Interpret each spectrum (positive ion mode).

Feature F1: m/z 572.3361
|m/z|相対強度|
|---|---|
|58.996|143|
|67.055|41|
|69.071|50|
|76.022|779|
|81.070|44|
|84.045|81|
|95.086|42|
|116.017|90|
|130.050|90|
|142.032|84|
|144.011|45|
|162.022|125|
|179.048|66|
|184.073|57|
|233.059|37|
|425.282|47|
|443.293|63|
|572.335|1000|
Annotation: Tentatively CCCCCCCCC=CCCCCCCCC(=O)NC(CCC(=O)NC(CS)C(=O)NCC(=O)O)C(=O)O or a related isomer (C28H49N3O7S, [M+H]+). tR 669 s.
Peak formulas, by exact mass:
572.335 = C28H50N3O7S+ precursor
443.293 = C26H39N2O4+
425.282 = C26H37N2O3+
144.011 = C5H6NO2S+
142.032 = C6H8NOS+
130.050 = C5H8NO3+
116.017 = C4H6NOS+
95.086 = C7H11+
84.045 = C4H6NO+
81.070 = C6H9+
76.022 = C2H6NS+
69.071 = C5H9+
67.055 = C5H7+
58.996 = C2H3S+
Ranked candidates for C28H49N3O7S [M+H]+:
CCCCCCCCC=CCCCCCCCC(=O)NC(CCC(=O)NC(CS)C(=O)NCC(=O)O)C(=O)O: 56%
CCCCCCCCC=CCCCCCCCC(=O)OC(=O)CNC(=O)C(CS)NC(=O)CCC(N)C(=O)O (in silico): 3%
none of these: 41%

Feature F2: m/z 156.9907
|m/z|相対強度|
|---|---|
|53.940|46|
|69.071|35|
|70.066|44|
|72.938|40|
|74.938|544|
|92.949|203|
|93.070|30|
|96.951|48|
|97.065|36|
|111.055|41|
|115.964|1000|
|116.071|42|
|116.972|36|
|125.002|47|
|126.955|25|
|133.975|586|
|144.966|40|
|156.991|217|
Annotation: Likely inorganic or metal-containing ion. tR 672 s.

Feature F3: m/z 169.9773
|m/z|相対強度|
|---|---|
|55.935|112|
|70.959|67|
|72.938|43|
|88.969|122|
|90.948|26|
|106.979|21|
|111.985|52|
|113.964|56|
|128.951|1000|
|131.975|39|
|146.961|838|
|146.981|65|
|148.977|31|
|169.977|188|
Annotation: Likely inorganic or metal-containing ion. tR 677 s.

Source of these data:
Organism or sample type: Homo sapiens
Study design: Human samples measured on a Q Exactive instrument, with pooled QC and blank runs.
Method: Q Exactive
Data set: data grenoble-08-06-2020-blabla
MassIVE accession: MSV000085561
